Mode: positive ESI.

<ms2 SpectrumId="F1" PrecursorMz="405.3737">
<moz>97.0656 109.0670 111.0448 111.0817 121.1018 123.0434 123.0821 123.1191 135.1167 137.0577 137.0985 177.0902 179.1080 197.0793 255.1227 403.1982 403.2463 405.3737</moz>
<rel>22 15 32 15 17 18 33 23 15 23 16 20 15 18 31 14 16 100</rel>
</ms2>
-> Fragments with one fitting formula: 121.1018 C9H13+, 111.0817 C7H11O+. No formula scored well. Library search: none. Eluted at 628 s.

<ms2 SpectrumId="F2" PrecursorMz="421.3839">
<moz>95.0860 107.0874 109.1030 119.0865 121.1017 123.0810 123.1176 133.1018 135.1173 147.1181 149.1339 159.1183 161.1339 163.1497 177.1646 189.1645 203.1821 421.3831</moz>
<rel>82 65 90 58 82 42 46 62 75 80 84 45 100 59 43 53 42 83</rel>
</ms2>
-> Formula candidates: C31H49+ 0.81. If C31H49+: main product ions: 203.1821 C15H23+, 189.1645 C14H21+, 177.1646 C13H21+, 163.1497 C12H19+, 161.1339 C12H17+, 159.1183 C12H15+, 149.1339 C11H17+, 147.1181 C11H15+, 135.1173 C10H15+, 133.1018 C10H13+, 123.1176 C9H15+, 121.1017 C9H13+, 119.0865 C9H11+, 109.1030 C8H13+, 107.0874 C8H11+, 95.0860 C7H11+. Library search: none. Eluted at 610 s.

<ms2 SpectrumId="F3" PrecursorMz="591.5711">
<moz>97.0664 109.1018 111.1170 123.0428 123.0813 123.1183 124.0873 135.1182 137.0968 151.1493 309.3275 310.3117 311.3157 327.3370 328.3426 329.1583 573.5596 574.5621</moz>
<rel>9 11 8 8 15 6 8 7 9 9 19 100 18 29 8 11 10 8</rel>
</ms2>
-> Fragments with one fitting formula: 151.1493 C11H19+, 135.1182 C10H15+, 124.0873 C6H10N3+, 123.1183 C9H15+, 111.1170 C8H15+, 109.1018 C8H13+, 97.0664 C6H9O+. No formula scored well. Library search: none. Eluted at 689 s.

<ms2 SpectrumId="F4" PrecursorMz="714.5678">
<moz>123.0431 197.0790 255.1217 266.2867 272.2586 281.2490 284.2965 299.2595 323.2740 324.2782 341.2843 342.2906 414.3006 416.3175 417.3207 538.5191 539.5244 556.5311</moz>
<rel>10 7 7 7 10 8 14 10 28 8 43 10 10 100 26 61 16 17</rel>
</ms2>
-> No formula scored well. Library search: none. Eluted at 621 s.

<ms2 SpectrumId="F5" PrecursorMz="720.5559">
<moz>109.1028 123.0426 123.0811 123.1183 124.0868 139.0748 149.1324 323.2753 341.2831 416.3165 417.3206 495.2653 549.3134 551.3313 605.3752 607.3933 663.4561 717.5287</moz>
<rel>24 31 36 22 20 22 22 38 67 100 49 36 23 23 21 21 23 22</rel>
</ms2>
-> Ion formula probably C46H74NO5+. A better scan would help confirm this. Eluted at 653 s.

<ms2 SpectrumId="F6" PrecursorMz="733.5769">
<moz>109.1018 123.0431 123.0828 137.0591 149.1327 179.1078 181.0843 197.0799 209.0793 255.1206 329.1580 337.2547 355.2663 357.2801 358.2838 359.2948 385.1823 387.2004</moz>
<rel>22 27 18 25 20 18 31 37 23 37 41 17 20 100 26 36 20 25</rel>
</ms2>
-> Ion formula probably C48H77O5+. Another ion of the same compound would help confirm this. Eluted at 617 s.

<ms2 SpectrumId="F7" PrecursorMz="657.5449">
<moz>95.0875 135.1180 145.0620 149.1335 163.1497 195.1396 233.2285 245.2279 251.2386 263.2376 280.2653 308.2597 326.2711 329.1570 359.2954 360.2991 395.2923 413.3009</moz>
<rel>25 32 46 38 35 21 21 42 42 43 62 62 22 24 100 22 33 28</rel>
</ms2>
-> Fragments with one fitting formula: 163.1497 C12H19+, 149.1335 C11H17+, 145.0620 C5H9N2O3+, 135.1180 C10H15+. Formula candidates: C37H73N2O7+ 0.18. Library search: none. Eluted at 641 s.

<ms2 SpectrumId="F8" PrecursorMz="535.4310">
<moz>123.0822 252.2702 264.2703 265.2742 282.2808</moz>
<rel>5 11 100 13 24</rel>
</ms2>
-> Formula candidates: C28H59N2O7+ 0.09. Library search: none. Eluted at 671 s.

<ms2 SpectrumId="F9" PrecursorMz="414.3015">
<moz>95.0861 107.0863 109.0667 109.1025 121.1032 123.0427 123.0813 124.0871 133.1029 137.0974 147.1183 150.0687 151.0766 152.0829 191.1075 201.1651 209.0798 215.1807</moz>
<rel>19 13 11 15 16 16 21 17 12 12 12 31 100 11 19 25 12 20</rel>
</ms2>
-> Ion formula probably C26H40NO3+. May be an in-source fragment. Confidence 0.80. Eluted at 649 s.
Assigned peaks: 95.0861 C7H11+ | 107.0863 C8H11+ | 109.0667 C7H9O+ | 109.1025 C8H13+ | 121.1032 C9H13+ | 133.1029 C10H13+ | 137.0974 C9H13O+ | 147.1183 C11H15+ | 150.0687 C9H10O2+• | 151.0766 C9H11O2+ | 191.1075 C12H15O2+ | 201.1651 C15H21+ | 215.1807 C16H23+ loss of C10H17NO3

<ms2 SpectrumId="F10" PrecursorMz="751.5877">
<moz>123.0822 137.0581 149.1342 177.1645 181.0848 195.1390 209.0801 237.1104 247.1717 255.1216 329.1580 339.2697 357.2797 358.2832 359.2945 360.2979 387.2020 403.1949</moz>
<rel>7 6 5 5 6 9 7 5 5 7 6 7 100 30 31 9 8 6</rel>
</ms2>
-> Likely formula C48H78O6 ([M+H]+, ion C48H79O6+). Confidence 0.74. Eluted at 615 s.
Possible structures for C48H78O6 [M+H]+ (probability): CC(CCC(=O)O)C1CCC2C3CCC4CC(OC(=O)CCC(C)C5CCC6C7CC(O)C8CC(O)CCC8(C)C7CCC56C)CCC4(C)C3CCC12C: 12% | CC(CCC(=O)OC1CCC2(C)C(CCC3C2CC(O)C2(C)C(C(C)CCC(=O)O)CCC32)C1)C1CCC2C3CCC4CC(O)CCC4(C)C3CCC12C: 9% | CC(CCC(=O)O)C1CCC2C3CCC4CC(OC(=O)CCC(C)C5CCC6C7CCC8CC(O)CCC8(C)C7CC(O)C56C)CCC4(C)C3CCC12C: 8% | CC(CCC(=O)OC1CCC2(C)C(C1)CC(O)C1C2CCC2(C)C(C(C)CCC(=O)O)CCC12)C1CCC2C3CCC4CC(O)CCC4(C)C3CCC12C (in silico): 6% | CC(CCC(=O)O)C1CCC2C3CCC4CC(OC(=O)CCC(C)C5CCC6C7C(O)CC8CC(O)CCC8(C)C7CCC56C)CCC4(C)C3CCC12C: 5% | none of these: 60%
Assigned peaks: 149.1342 C11H17+ | 177.1645 C13H21+ | 195.1390 C12H19O2+ | 247.1717 C16H23O2+ | 329.1580 C23H21O2+ | 339.2697 C24H35O+ | 357.2797 C24H37O2+

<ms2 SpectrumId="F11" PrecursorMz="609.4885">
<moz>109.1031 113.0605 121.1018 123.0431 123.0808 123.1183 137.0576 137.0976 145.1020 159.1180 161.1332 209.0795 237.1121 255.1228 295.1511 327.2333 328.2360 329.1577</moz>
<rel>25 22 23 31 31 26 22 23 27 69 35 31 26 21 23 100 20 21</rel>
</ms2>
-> Ion formula probably C40H65O4+. Eluted at 620 s.

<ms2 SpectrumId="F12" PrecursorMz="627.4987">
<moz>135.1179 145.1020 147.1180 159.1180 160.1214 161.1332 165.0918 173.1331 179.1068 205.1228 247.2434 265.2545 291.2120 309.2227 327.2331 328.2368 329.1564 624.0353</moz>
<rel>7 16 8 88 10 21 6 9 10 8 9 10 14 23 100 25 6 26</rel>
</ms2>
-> Ion formula probably C40H67O5+. Confidence 0.53. Eluted at 618 s.
Assigned peaks: 135.1179 C10H15+ | 145.1020 C11H13+ | 147.1180 C11H15+ | 159.1180 C12H15+ | 161.1332 C12H17+ | 165.0918 C10H13O2+ | 173.1331 C13H17+ | 205.1228 C13H17O2+ | 247.2434 C18H31+ | 265.2545 C18H33O+ | 291.2120 C22H27+ | 309.2227 C22H29O+ | 327.2331 C22H31O2+

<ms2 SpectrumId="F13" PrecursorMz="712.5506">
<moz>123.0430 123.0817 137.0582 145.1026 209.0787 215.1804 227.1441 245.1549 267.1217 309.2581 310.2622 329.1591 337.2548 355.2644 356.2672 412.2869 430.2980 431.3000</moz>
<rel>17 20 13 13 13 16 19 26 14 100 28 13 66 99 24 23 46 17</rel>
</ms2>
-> Likely formula C44H73NO6 ([M+H]+, ion C44H74NO6+). Confidence 0.88. Eluted at 637 s.
Possible structures for C44H73NO6 [M+H]+ (probability): CCCCCCCCC=CCCCCCCCC(=O)OC1CCC2(C)C(CCC3C2CC(=O)C2(C)C(C(C)CCC(=O)NCC(=O)O)CCC32)C1 (in silico): 16% | none of these: 84%
Assigned peaks: 145.1026 C11H13+ | 215.1804 C16H23+ | 227.1441 C16H19O+ | 245.1549 C16H21O2+ | 337.2548 C24H33O+ | 355.2644 C24H35O2+ | 412.2869 C26H38NO3+ | 430.2980 C26H40NO4+

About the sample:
Organism listed for the study: Homo sapiens
Instrument: maXis
Study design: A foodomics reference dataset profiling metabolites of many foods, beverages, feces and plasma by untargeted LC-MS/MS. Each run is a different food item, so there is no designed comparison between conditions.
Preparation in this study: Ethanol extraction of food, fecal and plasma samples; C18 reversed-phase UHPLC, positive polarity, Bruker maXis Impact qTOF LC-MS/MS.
Run details: method: C18 RP-UHPLC, positive polarity, Bruker maXis Impact; extract: ethanol
Project: CIAO C18-LC-MS/MS Positive Polarity
MassIVE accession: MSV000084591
